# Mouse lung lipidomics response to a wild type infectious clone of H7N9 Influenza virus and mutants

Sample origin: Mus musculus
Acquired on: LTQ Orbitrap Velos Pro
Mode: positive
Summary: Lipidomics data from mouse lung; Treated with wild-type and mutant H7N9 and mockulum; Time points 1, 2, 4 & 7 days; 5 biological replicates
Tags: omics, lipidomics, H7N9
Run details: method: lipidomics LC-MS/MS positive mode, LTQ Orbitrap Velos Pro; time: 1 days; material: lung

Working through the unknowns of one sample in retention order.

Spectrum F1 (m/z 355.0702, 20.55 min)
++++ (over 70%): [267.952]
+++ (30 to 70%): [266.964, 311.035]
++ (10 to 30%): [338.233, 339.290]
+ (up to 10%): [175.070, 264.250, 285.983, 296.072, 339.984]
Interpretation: Likely siloxane background ion. A better scan would help confirm this. Confidence 0.93.

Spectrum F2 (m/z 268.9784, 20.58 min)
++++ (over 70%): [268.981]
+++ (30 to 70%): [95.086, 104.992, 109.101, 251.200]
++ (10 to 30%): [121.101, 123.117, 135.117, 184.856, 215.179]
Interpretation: No confident match or formula.

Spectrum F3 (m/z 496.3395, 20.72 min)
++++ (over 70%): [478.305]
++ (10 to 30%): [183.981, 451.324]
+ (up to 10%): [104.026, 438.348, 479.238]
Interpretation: Tentative composition C24H51NO7P+. Confidence 0.82.

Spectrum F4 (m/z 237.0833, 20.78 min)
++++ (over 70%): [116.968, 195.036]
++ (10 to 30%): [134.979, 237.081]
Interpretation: Likely calcium adduct ion: CaC8H21O3S+. Confidence 0.93.

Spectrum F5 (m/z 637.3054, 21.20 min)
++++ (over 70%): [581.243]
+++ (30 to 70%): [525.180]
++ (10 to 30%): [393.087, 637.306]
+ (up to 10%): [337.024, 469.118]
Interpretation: Tentatively CC(C)(C)c1ccc(OP2(=O)OCC3(CO2)COP(=O)(Oc2ccc(C(C)(C)C)cc2C(C)(C)C)OC3)c(C(C)(C)C)c1 (C33H50O8P2, [M+H]+). A better scan would help confirm this. Confidence 0.58.
Fragment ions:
- 337.024 C11H15O8P2+
- 393.087 C15H23O8P2+
- 469.118 C21H27O8P2+
- 525.180 C25H35O8P2+
- 581.243 C29H43O8P2+ loss of C4H8
- 637.306 precursor
Ranked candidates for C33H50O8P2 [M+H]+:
- CC(C)(C)c1ccc(OP2(=O)OCC3(CO2)COP(=O)(Oc2ccc(C(C)(C)C)cc2C(C)(C)C)OC3)c(C(C)(C)C)c1 0.58
- other 0.42

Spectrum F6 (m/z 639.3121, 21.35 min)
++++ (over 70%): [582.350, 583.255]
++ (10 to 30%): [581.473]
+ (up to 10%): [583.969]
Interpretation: Tentative composition C33H51O8P2+. The selected precursor is its M+2 isotope peak.

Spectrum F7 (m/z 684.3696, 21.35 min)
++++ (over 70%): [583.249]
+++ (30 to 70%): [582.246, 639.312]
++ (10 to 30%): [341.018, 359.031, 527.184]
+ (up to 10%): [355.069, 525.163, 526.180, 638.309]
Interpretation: Likely siloxane background ion. A better scan would help confirm this. Confidence 0.93.

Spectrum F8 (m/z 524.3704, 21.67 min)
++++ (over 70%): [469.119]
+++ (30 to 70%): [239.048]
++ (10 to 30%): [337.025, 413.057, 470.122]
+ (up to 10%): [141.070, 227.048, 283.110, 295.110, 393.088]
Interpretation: Composition C26H55NO7P+; not identified further. Some main peaks are unassigned, so the spectrum may be mixed.

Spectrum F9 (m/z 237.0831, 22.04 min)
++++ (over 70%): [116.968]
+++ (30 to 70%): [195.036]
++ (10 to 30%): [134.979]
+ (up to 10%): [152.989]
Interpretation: Likely calcium adduct ion: CaC8H21O3S+. Confidence 0.93.

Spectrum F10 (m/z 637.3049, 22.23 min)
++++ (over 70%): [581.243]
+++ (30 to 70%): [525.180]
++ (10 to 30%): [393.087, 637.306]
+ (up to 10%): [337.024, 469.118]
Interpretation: Mass differences fit C4H8 to 581.243. Candidate ion formulas, none certain: C27H50NaO15+ (100% of fragment height).

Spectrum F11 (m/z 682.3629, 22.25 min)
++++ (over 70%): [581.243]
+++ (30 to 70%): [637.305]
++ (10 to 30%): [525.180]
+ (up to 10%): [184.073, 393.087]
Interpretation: Mass differences fit C2H7N to 637.305. Candidate ion formulas, none certain: C31H56NO15+ (100% of fragment height). Under C31H56NO15+: peaks explained: 637.305 C29H49O15+, 581.243 C25H41O15+, 525.180 C21H33O15+.

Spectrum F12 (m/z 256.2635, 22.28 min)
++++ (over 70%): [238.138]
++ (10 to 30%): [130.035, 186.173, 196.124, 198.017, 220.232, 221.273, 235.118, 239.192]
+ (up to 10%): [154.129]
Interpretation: Tentative composition C16H34NO+. Some main peaks are unassigned, so the spectrum may be mixed.

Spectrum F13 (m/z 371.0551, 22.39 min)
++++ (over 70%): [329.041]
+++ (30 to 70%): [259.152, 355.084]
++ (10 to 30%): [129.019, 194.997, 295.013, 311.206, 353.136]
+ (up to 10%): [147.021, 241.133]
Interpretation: Likely metal adduct ion. A better scan would help confirm this. Confidence 0.60.

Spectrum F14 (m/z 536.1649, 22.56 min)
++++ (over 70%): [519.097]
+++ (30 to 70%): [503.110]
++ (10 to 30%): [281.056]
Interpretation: Likely siloxane background ion. A better scan would help confirm this. Confidence 0.93.

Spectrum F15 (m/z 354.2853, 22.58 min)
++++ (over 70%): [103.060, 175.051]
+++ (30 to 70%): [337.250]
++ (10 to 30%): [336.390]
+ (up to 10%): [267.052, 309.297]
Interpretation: Likely siloxane background ion. A better scan would help confirm this. Confidence 0.93.

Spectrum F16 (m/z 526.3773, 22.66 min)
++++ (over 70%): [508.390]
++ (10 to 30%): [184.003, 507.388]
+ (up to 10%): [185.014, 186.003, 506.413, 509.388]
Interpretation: Composition C26H55NO7P+; not identified further. The selected precursor is its M+2 isotope peak.

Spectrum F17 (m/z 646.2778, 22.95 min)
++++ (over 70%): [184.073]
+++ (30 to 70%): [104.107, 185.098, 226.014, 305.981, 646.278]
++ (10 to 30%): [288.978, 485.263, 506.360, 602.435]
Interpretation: By mass alone: 104.107 C5H14NO+. Commonly read as 104.107 (choline), though other structures fit. Candidate ion formulas, none certain: C28H50NNaO10PS+ (85% of fragment height).

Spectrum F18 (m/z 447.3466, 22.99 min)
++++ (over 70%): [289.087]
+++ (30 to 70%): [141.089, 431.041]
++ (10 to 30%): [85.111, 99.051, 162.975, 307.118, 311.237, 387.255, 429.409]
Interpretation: Tentative composition C28H47O4+. A better scan would help confirm this. Some main peaks are unassigned, so the spectrum may be mixed.

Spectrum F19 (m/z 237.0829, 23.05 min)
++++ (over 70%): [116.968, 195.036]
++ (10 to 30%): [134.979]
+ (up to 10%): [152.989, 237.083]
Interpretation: Likely calcium adduct ion: CaC8H21O3S+. Confidence 0.93.

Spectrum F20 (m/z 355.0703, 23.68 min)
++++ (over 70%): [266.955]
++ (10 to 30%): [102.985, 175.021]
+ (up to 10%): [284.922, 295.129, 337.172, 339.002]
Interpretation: Likely siloxane background ion. A better scan would help confirm this. Confidence 0.93.

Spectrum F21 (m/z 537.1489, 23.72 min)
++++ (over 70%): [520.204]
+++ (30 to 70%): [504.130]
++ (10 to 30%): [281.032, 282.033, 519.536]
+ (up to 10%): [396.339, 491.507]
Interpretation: Likely siloxane background ion. A better scan would help confirm this. Confidence 0.93.

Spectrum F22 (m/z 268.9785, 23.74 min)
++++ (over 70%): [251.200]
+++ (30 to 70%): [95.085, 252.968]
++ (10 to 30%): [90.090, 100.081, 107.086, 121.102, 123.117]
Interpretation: No annotation.

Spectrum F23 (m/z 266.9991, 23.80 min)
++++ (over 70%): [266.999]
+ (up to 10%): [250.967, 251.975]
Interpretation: Likely inorganic or metal-containing ion. A better scan would help confirm this. Confidence 0.75.

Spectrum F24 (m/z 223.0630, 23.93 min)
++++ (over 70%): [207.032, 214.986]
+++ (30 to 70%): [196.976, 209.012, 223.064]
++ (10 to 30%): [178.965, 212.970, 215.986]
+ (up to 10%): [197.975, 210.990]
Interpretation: Likely siloxane background ion. Confidence 0.95.

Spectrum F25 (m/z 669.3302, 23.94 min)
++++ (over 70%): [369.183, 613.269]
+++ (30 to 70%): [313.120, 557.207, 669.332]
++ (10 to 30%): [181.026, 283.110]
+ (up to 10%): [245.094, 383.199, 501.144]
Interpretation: Mass differences fit C4H8 to 613.269. Candidate ion formulas, none certain: C41H46N2NaO5+ (100% of fragment height).

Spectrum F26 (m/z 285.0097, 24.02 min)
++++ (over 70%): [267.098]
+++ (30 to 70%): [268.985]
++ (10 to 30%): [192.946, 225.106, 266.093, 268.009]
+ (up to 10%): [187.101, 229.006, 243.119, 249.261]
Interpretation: Likely inorganic or metal-containing ion. A better scan would help confirm this. Confidence 0.78.

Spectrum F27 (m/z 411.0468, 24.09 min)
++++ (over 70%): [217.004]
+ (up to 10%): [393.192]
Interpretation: Candidate ion formulas, none certain: C17H16O10P+ (49% of fragment height).

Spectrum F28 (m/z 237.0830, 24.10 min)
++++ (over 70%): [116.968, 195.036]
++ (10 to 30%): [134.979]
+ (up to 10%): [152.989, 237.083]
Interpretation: Likely calcium adduct ion: CaC8H21O3S+. Confidence 0.93.

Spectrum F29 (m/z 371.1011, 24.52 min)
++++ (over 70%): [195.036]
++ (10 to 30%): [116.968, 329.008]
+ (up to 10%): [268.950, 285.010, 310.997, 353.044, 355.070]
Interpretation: Likely siloxane background ion. A better scan would help confirm this. Confidence 0.93.

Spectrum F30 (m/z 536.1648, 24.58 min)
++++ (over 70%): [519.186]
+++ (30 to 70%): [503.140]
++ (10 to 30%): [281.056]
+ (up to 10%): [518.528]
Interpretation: Likely siloxane background ion. A better scan would help confirm this. Confidence 0.93.
